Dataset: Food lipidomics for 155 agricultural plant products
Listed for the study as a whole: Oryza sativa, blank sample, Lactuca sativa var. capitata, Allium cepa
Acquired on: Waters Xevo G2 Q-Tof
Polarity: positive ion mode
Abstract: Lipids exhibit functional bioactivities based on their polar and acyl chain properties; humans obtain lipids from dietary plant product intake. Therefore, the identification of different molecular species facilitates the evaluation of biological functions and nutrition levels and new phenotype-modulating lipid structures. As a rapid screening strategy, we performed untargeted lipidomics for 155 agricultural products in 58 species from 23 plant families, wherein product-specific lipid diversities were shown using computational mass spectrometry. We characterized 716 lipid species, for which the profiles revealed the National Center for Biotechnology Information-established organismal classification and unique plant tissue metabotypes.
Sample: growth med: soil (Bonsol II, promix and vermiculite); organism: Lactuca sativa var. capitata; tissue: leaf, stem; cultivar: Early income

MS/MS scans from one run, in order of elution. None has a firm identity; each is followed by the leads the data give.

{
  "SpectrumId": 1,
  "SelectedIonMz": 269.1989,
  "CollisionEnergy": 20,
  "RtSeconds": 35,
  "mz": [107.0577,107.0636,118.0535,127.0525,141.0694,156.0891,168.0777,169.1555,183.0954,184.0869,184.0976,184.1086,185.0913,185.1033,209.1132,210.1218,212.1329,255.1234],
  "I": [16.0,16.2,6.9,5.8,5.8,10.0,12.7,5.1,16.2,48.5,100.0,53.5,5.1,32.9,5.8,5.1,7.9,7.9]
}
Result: Tentatively 6PPD, CC(C)CC(C)Nc1ccc(Nc2ccccc2)cc1 (C18H24N2, [M+H]+). Some main peaks are unassigned, so the spectrum may be mixed.

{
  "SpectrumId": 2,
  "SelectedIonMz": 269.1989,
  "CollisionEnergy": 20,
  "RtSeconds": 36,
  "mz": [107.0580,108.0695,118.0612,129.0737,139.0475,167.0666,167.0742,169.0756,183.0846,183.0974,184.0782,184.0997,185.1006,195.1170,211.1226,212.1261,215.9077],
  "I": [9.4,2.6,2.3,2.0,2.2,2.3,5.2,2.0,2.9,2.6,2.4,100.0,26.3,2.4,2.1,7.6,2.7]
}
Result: [M+H]+ of C18H24N2: 6PPD, CC(C)CC(C)Nc1ccc(Nc2ccccc2)cc1. Likely class: Organonitrogen compounds. A better scan would help confirm this.
Possible structures for C18H24N2 [M+H]+ (probability): 6PPD, CC(C)CC(C)Nc1ccc(Nc2ccccc2)cc1, p=0.93 | something else, p=0.07

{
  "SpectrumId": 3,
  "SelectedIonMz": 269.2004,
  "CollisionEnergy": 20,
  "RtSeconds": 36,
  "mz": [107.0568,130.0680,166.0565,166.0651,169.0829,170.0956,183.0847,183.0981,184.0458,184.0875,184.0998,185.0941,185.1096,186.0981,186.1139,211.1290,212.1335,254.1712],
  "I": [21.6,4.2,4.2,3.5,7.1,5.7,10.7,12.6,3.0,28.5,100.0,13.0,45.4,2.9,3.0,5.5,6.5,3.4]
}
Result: The ion is C18H25N2+. A better scan would help confirm this. Some main peaks are unassigned, so the spectrum may be mixed.

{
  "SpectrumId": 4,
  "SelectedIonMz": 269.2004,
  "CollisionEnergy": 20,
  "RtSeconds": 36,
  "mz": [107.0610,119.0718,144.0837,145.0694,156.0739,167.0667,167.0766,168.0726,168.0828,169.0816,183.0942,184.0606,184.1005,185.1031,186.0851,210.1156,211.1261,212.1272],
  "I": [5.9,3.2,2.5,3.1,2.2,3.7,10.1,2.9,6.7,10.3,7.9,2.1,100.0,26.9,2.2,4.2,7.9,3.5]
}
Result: Tentatively 6PPD, CC(C)CC(C)Nc1ccc(Nc2ccccc2)cc1 (C18H24N2, [M+H]+).
Possible structures for C18H24N2 [M+H]+ (probability): 6PPD, CC(C)CC(C)Nc1ccc(Nc2ccccc2)cc1, p=0.66 | N-(4-Methylpentan-2-yl)-N-phenylbenzene-1,4-diamine, CC(C)CC(C)N(c1ccccc1)c1ccc(N)cc1, p=0.14 | 4-N-(3-methylpentan-2-yl)-1-N-phenylbenzene-1,4-diamine, CCC(C)C(C)Nc1ccc(Nc2ccccc2)cc1, p=0.03 | something else, p=0.17

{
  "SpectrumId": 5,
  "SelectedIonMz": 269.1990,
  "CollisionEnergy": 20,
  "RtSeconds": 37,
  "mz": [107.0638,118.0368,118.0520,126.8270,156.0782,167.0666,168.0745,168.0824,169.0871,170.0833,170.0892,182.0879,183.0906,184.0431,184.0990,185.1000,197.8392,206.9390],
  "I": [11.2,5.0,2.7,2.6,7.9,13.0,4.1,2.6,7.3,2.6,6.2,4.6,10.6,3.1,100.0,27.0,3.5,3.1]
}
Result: Tentatively 6PPD, CC(C)CC(C)Nc1ccc(Nc2ccccc2)cc1 (C18H24N2, [M+H]+). Likely class: Organonitrogen compounds.
Possible structures for C18H24N2 [M+H]+ (probability): 6PPD, CC(C)CC(C)Nc1ccc(Nc2ccccc2)cc1, p=0.58 | something else, p=0.42

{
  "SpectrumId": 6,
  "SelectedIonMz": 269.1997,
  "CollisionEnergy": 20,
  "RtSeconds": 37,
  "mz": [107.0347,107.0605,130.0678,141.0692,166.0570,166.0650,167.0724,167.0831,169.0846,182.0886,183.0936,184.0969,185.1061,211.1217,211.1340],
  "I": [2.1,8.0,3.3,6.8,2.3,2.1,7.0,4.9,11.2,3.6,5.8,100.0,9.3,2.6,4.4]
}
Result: The ion is C18H25N2+. A better scan would help confirm this. Some main peaks are unassigned, so the spectrum may be mixed.

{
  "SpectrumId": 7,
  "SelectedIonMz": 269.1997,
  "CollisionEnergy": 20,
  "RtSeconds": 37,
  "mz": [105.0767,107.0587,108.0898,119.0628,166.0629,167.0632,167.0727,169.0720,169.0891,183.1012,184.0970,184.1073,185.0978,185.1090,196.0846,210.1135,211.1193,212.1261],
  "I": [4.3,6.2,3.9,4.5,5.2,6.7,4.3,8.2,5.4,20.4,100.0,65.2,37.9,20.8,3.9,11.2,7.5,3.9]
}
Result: The ion is C18H25N2+. A better scan would help confirm this. Some main peaks are unassigned, so the spectrum may be mixed.

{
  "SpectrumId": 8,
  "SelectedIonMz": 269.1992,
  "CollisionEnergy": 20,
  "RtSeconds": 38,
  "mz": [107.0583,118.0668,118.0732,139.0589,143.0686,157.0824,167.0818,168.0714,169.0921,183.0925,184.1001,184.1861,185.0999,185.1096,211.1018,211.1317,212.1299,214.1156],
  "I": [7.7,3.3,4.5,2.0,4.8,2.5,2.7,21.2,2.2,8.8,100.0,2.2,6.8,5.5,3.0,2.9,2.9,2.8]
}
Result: [M+H]+ of C18H24N2: 6PPD, CC(C)CC(C)Nc1ccc(Nc2ccccc2)cc1. A better scan would help confirm this.
Possible structures for C18H24N2 [M+H]+ (probability): 6PPD, CC(C)CC(C)Nc1ccc(Nc2ccccc2)cc1, p=0.93 | something else, p=0.07

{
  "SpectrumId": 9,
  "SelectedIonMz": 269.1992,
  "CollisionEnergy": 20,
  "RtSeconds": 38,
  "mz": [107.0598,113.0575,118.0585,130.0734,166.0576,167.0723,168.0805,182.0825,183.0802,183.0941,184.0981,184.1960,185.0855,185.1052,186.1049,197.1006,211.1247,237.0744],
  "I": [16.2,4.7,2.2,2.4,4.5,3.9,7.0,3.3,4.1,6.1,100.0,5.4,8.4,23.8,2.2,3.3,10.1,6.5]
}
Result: [M+H]+ of C18H24N2, probably 6PPD, CC(C)CC(C)Nc1ccc(Nc2ccccc2)cc1. Likely class: Organonitrogen compounds.
Possible structures for C18H24N2 [M+H]+ (probability): 6PPD, CC(C)CC(C)Nc1ccc(Nc2ccccc2)cc1, p=0.75 | N-(4-Methylpentan-2-yl)-N-phenylbenzene-1,4-diamine, CC(C)CC(C)N(c1ccccc1)c1ccc(N)cc1, p=0.16 | something else, p=0.09

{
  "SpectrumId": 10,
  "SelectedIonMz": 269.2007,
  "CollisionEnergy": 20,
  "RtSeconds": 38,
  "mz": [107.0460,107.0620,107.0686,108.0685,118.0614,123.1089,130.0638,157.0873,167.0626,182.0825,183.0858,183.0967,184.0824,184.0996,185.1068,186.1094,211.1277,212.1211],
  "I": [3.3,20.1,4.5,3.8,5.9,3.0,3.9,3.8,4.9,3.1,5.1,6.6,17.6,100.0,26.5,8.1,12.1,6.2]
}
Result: Tentatively 6PPD, CC(C)CC(C)Nc1ccc(Nc2ccccc2)cc1 or a related isomer (C18H24N2, [M+H]+). Likely class: Organonitrogen compounds. A better scan would help confirm this.
Possible structures for C18H24N2 [M+H]+ (probability): 6PPD, CC(C)CC(C)Nc1ccc(Nc2ccccc2)cc1, p=0.48 | 4-N-(3-methylpentan-2-yl)-1-N-phenylbenzene-1,4-diamine, CCC(C)C(C)Nc1ccc(Nc2ccccc2)cc1, p=0.04 | something else, p=0.48

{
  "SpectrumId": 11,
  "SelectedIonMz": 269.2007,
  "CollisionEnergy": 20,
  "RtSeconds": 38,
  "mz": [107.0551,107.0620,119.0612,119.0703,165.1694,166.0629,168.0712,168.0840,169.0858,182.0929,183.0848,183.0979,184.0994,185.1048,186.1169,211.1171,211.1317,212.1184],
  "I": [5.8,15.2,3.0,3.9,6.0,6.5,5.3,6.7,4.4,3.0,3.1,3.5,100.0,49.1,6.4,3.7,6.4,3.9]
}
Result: Tentatively 6PPD, CC(C)CC(C)Nc1ccc(Nc2ccccc2)cc1 (C18H24N2, [M+H]+). Likely class: Organonitrogen compounds.
Possible structures for C18H24N2 [M+H]+ (probability): 6PPD, CC(C)CC(C)Nc1ccc(Nc2ccccc2)cc1, p=0.51 | 4-N-(3-methylpentan-2-yl)-1-N-phenylbenzene-1,4-diamine, CCC(C)C(C)Nc1ccc(Nc2ccccc2)cc1, p=0.05 | something else, p=0.44

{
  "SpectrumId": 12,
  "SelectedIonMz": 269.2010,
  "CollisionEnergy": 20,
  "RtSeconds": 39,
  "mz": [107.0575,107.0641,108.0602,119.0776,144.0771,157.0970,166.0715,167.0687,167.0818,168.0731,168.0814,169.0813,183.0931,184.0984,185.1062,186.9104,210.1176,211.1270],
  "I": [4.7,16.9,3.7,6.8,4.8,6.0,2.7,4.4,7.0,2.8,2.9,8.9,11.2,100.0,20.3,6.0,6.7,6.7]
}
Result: Tentatively 6PPD, CC(C)CC(C)Nc1ccc(Nc2ccccc2)cc1 or a related isomer (C18H24N2, [M+H]+). Likely class: Organonitrogen compounds. A better scan would help confirm this.
Possible structures for C18H24N2 [M+H]+ (probability): 6PPD, CC(C)CC(C)Nc1ccc(Nc2ccccc2)cc1, p=0.48 | 4-N-(3-methylpentan-2-yl)-1-N-phenylbenzene-1,4-diamine, CCC(C)C(C)Nc1ccc(Nc2ccccc2)cc1, p=0.04 | something else, p=0.48

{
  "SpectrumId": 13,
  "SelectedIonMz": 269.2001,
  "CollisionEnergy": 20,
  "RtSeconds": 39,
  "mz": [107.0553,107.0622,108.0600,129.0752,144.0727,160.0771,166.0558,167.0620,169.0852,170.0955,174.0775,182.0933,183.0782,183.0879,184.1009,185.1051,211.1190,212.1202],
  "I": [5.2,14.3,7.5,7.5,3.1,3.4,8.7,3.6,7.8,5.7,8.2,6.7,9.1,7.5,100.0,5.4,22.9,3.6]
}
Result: Tentatively 6PPD, CC(C)CC(C)Nc1ccc(Nc2ccccc2)cc1 or a related isomer (C18H24N2, [M+H]+). Likely class: Organonitrogen compounds. A better scan would help confirm this.
Possible structures for C18H24N2 [M+H]+ (probability): 6PPD, CC(C)CC(C)Nc1ccc(Nc2ccccc2)cc1, p=0.48 | 4-N-(3-methylpentan-2-yl)-1-N-phenylbenzene-1,4-diamine, CCC(C)C(C)Nc1ccc(Nc2ccccc2)cc1, p=0.04 | something else, p=0.48

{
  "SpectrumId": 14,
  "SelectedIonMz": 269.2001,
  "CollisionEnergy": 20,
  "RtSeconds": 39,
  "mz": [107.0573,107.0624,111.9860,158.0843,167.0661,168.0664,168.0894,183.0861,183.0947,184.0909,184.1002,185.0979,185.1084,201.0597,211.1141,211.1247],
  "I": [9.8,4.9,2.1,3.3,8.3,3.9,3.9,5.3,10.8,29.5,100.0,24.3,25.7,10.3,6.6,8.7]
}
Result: Tentatively 6PPD, CC(C)CC(C)Nc1ccc(Nc2ccccc2)cc1 or a related isomer (C18H24N2, [M+H]+). Likely class: Organonitrogen compounds. A better scan would help confirm this.
Possible structures for C18H24N2 [M+H]+ (probability): 6PPD, CC(C)CC(C)Nc1ccc(Nc2ccccc2)cc1, p=0.48 | 4-N-(3-methylpentan-2-yl)-1-N-phenylbenzene-1,4-diamine, CCC(C)C(C)Nc1ccc(Nc2ccccc2)cc1, p=0.04 | something else, p=0.48

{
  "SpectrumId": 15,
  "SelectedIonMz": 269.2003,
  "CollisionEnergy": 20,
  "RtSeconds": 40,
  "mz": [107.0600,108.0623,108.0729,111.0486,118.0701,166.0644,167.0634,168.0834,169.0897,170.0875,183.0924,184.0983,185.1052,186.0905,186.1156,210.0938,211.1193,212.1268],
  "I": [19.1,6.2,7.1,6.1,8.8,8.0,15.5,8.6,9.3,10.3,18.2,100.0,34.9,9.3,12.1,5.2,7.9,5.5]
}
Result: Tentatively 6PPD, CC(C)CC(C)Nc1ccc(Nc2ccccc2)cc1 or a related isomer (C18H24N2, [M+H]+). Likely class: Organonitrogen compounds. A better scan would help confirm this.
Possible structures for C18H24N2 [M+H]+ (probability): 6PPD, CC(C)CC(C)Nc1ccc(Nc2ccccc2)cc1, p=0.48 | 4-N-(3-methylpentan-2-yl)-1-N-phenylbenzene-1,4-diamine, CCC(C)C(C)Nc1ccc(Nc2ccccc2)cc1, p=0.04 | something else, p=0.48
